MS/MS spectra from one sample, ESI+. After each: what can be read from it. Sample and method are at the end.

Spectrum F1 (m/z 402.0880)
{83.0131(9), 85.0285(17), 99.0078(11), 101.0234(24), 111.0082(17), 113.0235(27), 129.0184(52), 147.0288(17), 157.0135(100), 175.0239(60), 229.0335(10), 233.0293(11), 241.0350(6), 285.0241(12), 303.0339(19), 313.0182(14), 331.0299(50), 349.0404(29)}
Likely Citric acid, O=C(O)CC(O)(CC(=O)O)C(=O)O (C6H8O7, [2M+NH4]+). Another ion of the same compound would help confirm this. RT 0.6 min.

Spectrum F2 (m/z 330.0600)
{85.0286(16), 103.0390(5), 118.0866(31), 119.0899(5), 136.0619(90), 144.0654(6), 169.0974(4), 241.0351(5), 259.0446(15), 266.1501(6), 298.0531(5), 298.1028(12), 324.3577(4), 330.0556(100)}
Ranked ion formulas (unconfirmed): C10H13N5O6P+, score 0.57. The first would be C10H12N5O6P as [M+H]+. Under C10H13N5O6P+: fragment formulas: 144.0654 C6H10NO3+, 136.0619 C5H6N5+, 103.0390 C4H7O3+, 85.0286 C4H5O2+. RT 0.6 min.

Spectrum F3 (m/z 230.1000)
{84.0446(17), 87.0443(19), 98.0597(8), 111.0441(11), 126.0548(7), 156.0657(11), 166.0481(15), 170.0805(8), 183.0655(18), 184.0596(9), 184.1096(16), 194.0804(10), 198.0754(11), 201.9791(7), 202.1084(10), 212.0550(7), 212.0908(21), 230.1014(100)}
Low-mass fragments fit 156.0657 C7H10NO3+, 87.0443 C4H7O2+. RT 0.6 min.

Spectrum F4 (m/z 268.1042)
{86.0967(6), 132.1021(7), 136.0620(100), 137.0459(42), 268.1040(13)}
Assigned ions: 137.0459 C5H5N4O+, 136.0620 C5H6N5+. [M+H]+ of C10H13N5O4; best candidate, uncertain: Adenosine, Nc1ncnc2c1ncn2C1OC(CO)C(O)C1O. RT 0.6 min.
Possible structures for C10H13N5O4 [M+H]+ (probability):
  Adenosine, Nc1ncnc2c1ncn2C1OC(CO)C(O)C1O, p=51%
  other, p=49%

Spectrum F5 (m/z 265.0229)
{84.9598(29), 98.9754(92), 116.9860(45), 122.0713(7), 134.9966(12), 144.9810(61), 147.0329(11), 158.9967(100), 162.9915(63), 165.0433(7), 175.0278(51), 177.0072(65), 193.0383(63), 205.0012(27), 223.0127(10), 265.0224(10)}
Probably not a sample metabolite as such: calcium adduct ion, CaC7H13O8+. RT 0.6 min.

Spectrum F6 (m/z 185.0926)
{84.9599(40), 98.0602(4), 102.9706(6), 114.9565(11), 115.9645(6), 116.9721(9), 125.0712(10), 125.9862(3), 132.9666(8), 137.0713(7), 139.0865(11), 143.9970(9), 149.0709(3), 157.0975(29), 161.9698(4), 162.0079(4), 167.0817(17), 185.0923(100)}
Ion formula C8H13N2O3+; adduct and structure open. RT 0.7 min.

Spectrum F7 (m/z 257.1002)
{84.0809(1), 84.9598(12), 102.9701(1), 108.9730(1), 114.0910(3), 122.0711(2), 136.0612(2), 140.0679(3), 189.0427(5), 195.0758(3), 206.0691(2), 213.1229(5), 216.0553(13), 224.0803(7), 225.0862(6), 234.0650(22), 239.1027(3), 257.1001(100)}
Low-mass fragments fit 122.0711 C6H8N3+, 84.0809 C5H10N+. RT 0.7 min.

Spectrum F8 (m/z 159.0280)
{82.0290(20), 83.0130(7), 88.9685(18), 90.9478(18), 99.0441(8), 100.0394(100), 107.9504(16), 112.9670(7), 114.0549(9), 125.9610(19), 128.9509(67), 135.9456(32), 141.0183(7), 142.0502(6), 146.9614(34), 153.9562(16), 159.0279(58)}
Low-mass fragments fit 99.0441 C5H7O2+, 83.0130 C4H3O2+, 82.0290 C4H4NO+. RT 0.8 min.

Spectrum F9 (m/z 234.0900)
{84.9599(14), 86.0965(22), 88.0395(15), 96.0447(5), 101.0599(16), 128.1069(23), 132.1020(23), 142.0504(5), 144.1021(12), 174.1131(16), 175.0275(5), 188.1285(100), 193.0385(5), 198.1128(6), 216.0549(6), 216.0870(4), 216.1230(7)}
Low-mass fragments fit 174.1131 C8H16NO3+, 144.1021 C7H14NO2+, 142.0504 C6H8NO3+, 132.1020 C6H14NO2+, 101.0599 C5H9O2+, 96.0447 C5H6NO+, 88.0395 C3H6NO2+, 86.0965 C5H12N+. RT 0.9 min.

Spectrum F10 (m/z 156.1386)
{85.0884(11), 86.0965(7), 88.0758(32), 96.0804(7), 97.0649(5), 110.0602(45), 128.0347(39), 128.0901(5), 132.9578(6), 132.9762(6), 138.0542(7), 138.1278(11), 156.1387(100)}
Assigned ions: 138.1278 C9H16N+, 97.0649 C6H9O+, 96.0804 C6H10N+, 88.0758 C4H10NO+, 86.0965 C5H12N+. C9H18NO+; most likely C9H17NO as [M+H]+. No structure assigned. RT 1.2 min.

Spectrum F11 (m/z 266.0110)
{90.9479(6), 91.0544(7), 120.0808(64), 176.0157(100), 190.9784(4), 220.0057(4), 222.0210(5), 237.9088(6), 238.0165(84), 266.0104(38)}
Probably not a sample metabolite as such: iron adduct ion, FeC10H12NO4+. RT 1.4 min.

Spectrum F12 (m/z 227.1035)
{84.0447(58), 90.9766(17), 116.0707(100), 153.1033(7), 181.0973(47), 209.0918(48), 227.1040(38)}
Fragment formulas: 116.0707 C5H10NO2+, 84.0447 C4H6NO+. C10H15N2O4+; most likely C10H14N2O4 as [M+H]+. No structure assigned. RT 2.8 min.
Possible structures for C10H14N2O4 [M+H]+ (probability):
  PyroGlu-Pro, O=C1CCC(C(=O)N2CCCC2C(=O)O)N1, p=45%
  CC1=NC(C(=O)N2CCCC2C(=O)O)CO1, p=5%
  Cyclo(Pro-Glu), O=C(O)CCC1NC(=O)C2CCCN2C1=O, p=3%
  other, p=47%

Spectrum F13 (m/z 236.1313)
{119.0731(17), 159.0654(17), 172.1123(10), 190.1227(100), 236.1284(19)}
C13H18NO3+; most likely C13H17NO3 as [M+H]+. No structure assigned. RT 3.9 min.
Possible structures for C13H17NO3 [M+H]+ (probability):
  CCc1ccccc1OC(=O)C1CC(O)CN1, p=11%
  other, p=89%

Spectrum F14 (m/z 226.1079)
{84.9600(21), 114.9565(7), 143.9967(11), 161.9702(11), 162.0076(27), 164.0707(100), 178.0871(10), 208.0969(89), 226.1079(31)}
Ranked ion formulas (unconfirmed): C11H16NO4+, score 0.91. The first would be C11H15NO4 as [M+H]+. Under C11H16NO4+: fragment formulas: 208.0969 C11H14NO3+, 178.0871 C10H12NO2+, 164.0707 C9H10NO2+. Precursor loses H2O to 208.0969. RT 4.5 min.

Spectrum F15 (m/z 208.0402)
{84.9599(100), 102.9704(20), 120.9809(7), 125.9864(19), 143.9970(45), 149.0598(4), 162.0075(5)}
Probably not a sample metabolite as such: calcium adduct ion, CaC7H10N3O2+. RT 4.9 min.

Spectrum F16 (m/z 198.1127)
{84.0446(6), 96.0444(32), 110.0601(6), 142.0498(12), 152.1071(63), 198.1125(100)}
Peaks explained: 152.1071 C9H14NO+, 142.0498 C6H8NO3+, 96.0444 C5H6NO+. [M+H]+ of C10H15NO3; a weak lead is 2-(furan-2-ylamino)-4-methylpentanoic acid, CC(C)CC(Nc1ccco1)C(=O)O or something close to it. RT 6.9 min.
Possible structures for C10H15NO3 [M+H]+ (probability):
  2-(furan-2-ylamino)-4-methylpentanoic acid, CC(C)CC(Nc1ccco1)C(=O)O, p=19%
  other, p=81%

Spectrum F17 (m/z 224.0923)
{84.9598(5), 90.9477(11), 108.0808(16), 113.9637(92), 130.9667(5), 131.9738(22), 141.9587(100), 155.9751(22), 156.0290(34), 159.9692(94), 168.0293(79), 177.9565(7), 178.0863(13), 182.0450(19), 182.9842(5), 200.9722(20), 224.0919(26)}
Ion formula C11H14NO4+; adduct and structure open. This scan alone may not settle the call. Much of the strong signal is not assigned to this ion. RT 7.2 min.

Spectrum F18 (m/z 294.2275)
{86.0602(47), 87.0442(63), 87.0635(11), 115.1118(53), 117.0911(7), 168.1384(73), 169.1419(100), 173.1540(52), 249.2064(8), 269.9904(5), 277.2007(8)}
Ion formula C14H32NO5+; adduct and structure open. This scan alone may not settle the call. RT 14.4 min.

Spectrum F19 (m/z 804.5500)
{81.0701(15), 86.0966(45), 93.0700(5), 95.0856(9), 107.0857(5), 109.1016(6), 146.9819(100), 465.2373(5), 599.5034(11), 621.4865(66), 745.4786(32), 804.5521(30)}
A weak lead: PC 36:4, C44H80NO8P, [M+Na]+. RT 18.2 min.

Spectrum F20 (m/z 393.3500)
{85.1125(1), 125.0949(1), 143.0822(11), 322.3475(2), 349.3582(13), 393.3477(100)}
Assigned ions: 349.3582 C23H45N2+, 143.0822 C6H11N2O2+. Best ion formula, uncertain: C24H45N2O2+. RT 18.2 min.

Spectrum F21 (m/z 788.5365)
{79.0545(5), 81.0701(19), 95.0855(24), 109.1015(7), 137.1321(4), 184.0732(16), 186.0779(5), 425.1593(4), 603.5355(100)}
Low-mass fragments fit 109.1015 C8H13+, 95.0855 C7H11+, 81.0701 C6H9+, 79.0545 C6H7+. RT 18.3 min.

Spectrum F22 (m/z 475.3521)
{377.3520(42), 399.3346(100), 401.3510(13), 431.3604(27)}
Main product ions: 431.3604 C25H48N2NaO2+, 399.3346 C24H44N2NaO+. C26H48N2NaO4+; most likely C26H48N2O4 as [M+Na]+. No structure assigned. RT 18.3 min.

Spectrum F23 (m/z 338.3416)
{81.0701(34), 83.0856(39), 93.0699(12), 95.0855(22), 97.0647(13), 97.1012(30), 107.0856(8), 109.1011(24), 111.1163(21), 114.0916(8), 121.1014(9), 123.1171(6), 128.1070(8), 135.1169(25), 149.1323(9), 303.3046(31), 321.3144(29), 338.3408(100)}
Fragment formulas: 83.0856 C6H11+, 81.0701 C6H9+. C22H44NO+; most likely C22H43NO as [M+H]+. No structure assigned. RT 18.8 min.

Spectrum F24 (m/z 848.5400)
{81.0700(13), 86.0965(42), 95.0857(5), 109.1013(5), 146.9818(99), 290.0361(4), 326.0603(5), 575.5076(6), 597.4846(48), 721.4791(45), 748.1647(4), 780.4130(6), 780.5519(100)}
Low-mass fragments fit 86.0965 C5H12N+, 81.0700 C6H9+. RT 19.0 min.

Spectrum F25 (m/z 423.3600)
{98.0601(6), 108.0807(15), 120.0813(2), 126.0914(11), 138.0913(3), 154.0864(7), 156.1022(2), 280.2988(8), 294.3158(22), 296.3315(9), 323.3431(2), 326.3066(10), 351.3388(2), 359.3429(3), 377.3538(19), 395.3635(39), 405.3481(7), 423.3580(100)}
Ranked ion formulas (unconfirmed): C25H47N2O3+, score 0.89. The first would be C25H46N2O3 as [M+H]+. Under C25H47N2O3+: assigned ions: 395.3635 C24H47N2O2+, 377.3538 C24H45N2O+, 294.3158 C20H40N+. Precursor loses H2O to 405.3481, CH2O2 to 377.3538, C5H7NO3 to 294.3158. RT 19.1 min.

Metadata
Source: Serratia plymuthica
Acquired on: Q-Exactive
Preparation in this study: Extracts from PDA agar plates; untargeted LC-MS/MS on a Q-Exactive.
This injection: treatment: monoculture; medium: PDA agar
Data set: Fusarium - Serratia Interaction
